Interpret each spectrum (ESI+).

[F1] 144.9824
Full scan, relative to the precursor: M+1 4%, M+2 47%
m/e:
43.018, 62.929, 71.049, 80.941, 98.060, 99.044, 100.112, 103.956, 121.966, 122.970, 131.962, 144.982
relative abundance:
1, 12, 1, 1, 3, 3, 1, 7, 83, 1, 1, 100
Likely inorganic or metal-containing ion. Confidence 0.80. Retention 6.1 min. Collision energy 30.

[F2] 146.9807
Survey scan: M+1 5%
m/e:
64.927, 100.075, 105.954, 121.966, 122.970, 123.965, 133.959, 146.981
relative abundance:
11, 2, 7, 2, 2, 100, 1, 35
Probably not a sample metabolite as such: magnesium adduct ion, MgC2H4N2O2Cl+. Confidence 0.69. Retention 6.1 min. Collision energy 30.

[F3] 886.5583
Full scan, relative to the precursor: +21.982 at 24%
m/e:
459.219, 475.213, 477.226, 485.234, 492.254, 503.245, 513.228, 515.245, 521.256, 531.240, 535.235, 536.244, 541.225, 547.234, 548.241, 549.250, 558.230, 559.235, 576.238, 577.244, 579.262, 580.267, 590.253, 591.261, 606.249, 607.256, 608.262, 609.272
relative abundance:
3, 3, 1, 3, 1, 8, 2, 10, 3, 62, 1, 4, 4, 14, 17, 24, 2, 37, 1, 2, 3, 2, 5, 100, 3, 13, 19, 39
Tentatively Pheophytin-b, C=Cc1c(C)c2cc3nc(c4c5[nH]c(cc6nc(cc1[nH]2)C(C=O)=C6CC)c(C)c5C(=O)C4C(=O)OC)C(CCC(=O)OCC=C(C)CCCC(C)CCCC(C)CCCC(C)C)C3C or a related isomer (C55H72N4O6, [M+H]+). The selected precursor is its M+1 isotope peak. Confidence 0.61. Retention 6.1 min. Collision energy 30.

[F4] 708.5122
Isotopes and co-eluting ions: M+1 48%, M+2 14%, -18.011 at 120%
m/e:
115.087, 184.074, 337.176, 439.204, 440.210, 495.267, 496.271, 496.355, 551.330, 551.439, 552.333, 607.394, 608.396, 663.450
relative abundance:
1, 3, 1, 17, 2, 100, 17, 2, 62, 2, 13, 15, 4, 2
Formula candidates: C44H71NO4P+ (68% of fragment height). Retention 6.1 min. Collision energy 30.

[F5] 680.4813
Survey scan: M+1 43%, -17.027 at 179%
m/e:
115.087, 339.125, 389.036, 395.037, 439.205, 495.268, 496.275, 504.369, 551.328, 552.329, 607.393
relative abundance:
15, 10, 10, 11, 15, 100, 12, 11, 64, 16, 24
[M+NH4]+ of C42H63O4P; best candidate, uncertain: Tris(2,4-di-tert-butylphenyl)phosphate, CC(C)(C)c1ccc(OP(=O)(Oc2ccc(C(C)(C)C)cc2C(C)(C)C)Oc2ccc(C(C)(C)C)cc2C(C)(C)C)c(C(C)(C)C)c1. Class: Organic phosphoric acids and derivatives. Confidence 0.61. Retention 6.1 min. Collision energy 30.
Structure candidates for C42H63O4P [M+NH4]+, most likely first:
- Tris(2,4-di-tert-butylphenyl)phosphate, CC(C)(C)c1ccc(OP(=O)(Oc2ccc(C(C)(C)C)cc2C(C)(C)C)Oc2ccc(C(C)(C)C)cc2C(C)(C)C)c(C(C)(C)C)c1 (0.61)
- something else (0.39)
Fragment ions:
- 439.205 = C26H32O4P+
- 495.268 = C30H40O4P+
- 496.275 = C30H41O4P+•
- 551.328 = C34H48O4P+
- 607.393 = C38H56O4P+ loss of C4H11N

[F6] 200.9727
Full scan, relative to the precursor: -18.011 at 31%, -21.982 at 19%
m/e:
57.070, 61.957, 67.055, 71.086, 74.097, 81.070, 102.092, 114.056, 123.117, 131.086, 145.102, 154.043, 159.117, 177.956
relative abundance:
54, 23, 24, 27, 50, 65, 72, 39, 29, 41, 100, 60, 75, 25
Unknown. Retention 6.1 min. Collision energy 30.

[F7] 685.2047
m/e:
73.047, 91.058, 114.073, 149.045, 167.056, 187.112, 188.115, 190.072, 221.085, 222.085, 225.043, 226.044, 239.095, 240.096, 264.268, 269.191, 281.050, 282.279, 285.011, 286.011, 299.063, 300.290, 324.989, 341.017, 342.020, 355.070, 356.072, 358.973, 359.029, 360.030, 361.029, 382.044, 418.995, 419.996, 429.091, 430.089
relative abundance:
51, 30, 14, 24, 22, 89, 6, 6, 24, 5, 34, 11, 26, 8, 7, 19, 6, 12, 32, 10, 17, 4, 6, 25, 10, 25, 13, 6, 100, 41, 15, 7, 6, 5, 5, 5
Likely siloxane background ion. Confidence 0.95. The spectrum may be mixed. Retention 6.1 min. Collision energy 30.

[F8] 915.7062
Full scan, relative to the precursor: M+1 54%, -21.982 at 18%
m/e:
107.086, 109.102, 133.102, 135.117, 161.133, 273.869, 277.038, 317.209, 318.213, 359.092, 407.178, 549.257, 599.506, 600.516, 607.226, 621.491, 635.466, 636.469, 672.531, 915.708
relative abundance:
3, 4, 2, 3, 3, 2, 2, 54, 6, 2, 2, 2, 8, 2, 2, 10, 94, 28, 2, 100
Tentative composition C57H96NaO7+. Confidence 0.68. Retention 6.1 min. Collision energy 30.
Fragment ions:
- 109.102 = C8H13+
- 317.209 = C18H30NaO3+
- 599.506 = C39H67O4+
- 621.491 = C41H65O4+
- 635.466 = C39H64NaO5+
- 915.708 = C57H96NaO7+ (precursor)

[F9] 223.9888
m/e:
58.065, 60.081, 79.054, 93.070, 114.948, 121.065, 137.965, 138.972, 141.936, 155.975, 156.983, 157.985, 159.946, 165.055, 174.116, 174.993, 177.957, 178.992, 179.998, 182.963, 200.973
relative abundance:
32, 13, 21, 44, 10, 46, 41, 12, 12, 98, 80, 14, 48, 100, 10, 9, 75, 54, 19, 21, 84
Likely inorganic or metal-containing ion. A better scan would help confirm this. Confidence 0.78. Retention 6.1 min. Collision energy 30.

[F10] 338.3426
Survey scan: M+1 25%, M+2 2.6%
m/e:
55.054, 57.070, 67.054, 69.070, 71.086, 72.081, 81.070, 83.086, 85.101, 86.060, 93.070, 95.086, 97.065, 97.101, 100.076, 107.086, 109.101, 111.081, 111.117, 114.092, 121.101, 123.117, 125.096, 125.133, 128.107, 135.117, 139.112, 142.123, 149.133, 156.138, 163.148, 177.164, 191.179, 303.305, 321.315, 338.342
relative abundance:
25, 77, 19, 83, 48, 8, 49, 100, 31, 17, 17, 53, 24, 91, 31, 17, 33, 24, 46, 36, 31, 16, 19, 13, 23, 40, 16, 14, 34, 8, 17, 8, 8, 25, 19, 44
C22H44NO+; most likely C22H43NO as [M+H]+. No structure assigned. Confidence 0.95. Retention 6.1 min. Collision energy 30.
Fragment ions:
- 55.054 = C4H7+
- 57.070 = C4H9+
- 67.054 = C5H7+
- 69.070 = C5H9+
- 71.086 = C5H11+
- 72.081 = C4H10N+
- 81.070 = C6H9+
- 83.086 = C6H11+
- 85.101 = C6H13+
- 86.060 = C4H8NO+
- 93.070 = C7H9+
- 95.086 = C7H11+
- 97.065 = C6H9O+
- 97.101 = C7H13+
- 100.076 = C5H10NO+
- 107.086 = C8H11+
- 109.101 = C8H13+
- 111.081 = C7H11O+
- 111.117 = C8H15+
- 114.092 = C6H12NO+
- 121.101 = C9H13+
- 123.117 = C9H15+
- 125.096 = C8H13O+
- 125.133 = C9H17+
- 128.107 = C7H14NO+
- 135.117 = C10H15+
- 139.112 = C9H15O+
- 142.123 = C8H16NO+
- 149.133 = C11H17+
- 156.138 = C9H18NO+
- 163.148 = C12H19+
- 177.164 = C13H21+
- 303.305 = C22H39+ loss of H2O + NH3
- 338.342 = C22H44NO+ (precursor)

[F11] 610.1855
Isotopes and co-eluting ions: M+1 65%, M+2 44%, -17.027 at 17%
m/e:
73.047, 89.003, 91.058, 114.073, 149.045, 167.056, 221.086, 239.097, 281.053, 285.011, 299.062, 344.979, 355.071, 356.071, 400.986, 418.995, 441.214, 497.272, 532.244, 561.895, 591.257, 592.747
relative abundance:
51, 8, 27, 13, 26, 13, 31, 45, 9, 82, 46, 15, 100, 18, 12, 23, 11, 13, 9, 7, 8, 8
Likely siloxane background ion. Confidence 0.95. Retention 6.1 min. Collision energy 30.

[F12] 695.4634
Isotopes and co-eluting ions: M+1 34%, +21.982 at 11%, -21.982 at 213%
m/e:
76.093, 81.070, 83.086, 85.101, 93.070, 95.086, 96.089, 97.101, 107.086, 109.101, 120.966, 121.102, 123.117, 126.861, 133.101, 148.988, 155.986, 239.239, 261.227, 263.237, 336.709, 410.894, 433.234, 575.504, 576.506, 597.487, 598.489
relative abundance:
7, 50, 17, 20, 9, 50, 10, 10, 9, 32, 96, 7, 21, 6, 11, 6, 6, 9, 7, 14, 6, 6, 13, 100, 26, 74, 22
Ion formula C37H69NaO8P+; adduct and structure open. Confidence 0.97. Retention 6.1 min. Collision energy 30.
Fragment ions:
- 81.070 = C6H9+
- 83.086 = C6H11+
- 85.101 = C6H13+
- 93.070 = C7H9+
- 95.086 = C7H11+
- 97.101 = C7H13+
- 107.086 = C8H11+
- 109.101 = C8H13+
- 121.102 = C9H13+
- 123.117 = C9H15+
- 133.101 = C10H13+
- 263.237 = C18H31O+
- 433.234 = C19H39NaO7P+
- 597.487 = C37H66NaO4+ loss of H3PO4

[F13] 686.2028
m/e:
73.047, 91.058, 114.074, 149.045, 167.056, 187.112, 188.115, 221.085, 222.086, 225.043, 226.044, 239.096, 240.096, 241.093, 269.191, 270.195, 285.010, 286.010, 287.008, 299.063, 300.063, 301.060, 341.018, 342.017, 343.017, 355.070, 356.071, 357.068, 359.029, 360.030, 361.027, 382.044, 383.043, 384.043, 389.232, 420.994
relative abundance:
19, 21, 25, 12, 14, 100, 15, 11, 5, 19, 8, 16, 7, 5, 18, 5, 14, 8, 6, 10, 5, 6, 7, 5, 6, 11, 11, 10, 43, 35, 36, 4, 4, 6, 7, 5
Likely siloxane background ion. Confidence 0.95. The spectrum may be mixed. Retention 6.1 min. Collision energy 30.

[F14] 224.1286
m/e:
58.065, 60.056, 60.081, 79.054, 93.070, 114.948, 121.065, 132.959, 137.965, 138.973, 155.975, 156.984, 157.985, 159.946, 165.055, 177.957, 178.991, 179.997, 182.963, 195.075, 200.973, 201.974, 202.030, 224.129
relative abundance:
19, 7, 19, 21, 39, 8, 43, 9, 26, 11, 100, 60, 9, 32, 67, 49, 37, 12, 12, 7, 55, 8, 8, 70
Tentative composition C12H18NO3+. Some main peaks are unassigned, so the spectrum may be mixed. The spectrum may be mixed. Retention 6.1 min. Collision energy 30.

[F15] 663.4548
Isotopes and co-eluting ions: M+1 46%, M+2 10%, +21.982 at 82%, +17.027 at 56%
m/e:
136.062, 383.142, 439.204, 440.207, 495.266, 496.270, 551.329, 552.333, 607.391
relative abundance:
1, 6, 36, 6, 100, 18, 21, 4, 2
[M+H]+ of C42H63O4P, probably Tris(2,4-di-tert-butylphenyl)phosphate, CC(C)(C)c1ccc(OP(=O)(Oc2ccc(C(C)(C)C)cc2C(C)(C)C)Oc2ccc(C(C)(C)C)cc2C(C)(C)C)c(C(C)(C)C)c1. Confidence 0.83. Retention 6.1 min. Collision energy 30.
Structure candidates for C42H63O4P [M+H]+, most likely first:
- Tris(2,4-di-tert-butylphenyl)phosphate, CC(C)(C)c1ccc(OP(=O)(Oc2ccc(C(C)(C)C)cc2C(C)(C)C)Oc2ccc(C(C)(C)C)cc2C(C)(C)C)c(C(C)(C)C)c1 (0.83)
- something else (0.17)
Fragment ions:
- 383.142 = C22H24O4P+
- 439.204 = C26H32O4P+
- 495.266 = C30H40O4P+
- 551.329 = C34H48O4P+

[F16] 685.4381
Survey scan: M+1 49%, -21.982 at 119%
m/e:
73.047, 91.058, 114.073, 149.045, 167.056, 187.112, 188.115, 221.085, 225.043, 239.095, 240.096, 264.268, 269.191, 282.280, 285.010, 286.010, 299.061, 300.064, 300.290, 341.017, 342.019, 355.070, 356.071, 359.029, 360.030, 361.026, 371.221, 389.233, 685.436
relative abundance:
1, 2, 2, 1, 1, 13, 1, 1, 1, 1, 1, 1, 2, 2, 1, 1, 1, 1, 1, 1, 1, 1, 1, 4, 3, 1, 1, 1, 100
Likely siloxane background ion. Confidence 0.95. Retention 6.1 min. Collision energy 30.

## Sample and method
Species: Chryseobacterium timonianum
Mass spectrometer: Thermo Orbitrap Exploris 120
Study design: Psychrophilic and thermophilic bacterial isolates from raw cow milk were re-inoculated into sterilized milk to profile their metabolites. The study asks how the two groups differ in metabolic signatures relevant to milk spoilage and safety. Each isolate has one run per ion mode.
Sample metadata: strain: isolate G5; method: positive ion mode; treatment: psychrophilic isolate inoculated, 6.5 C for 10 days; group: psychrophile; material: sterilized milk culture
Title: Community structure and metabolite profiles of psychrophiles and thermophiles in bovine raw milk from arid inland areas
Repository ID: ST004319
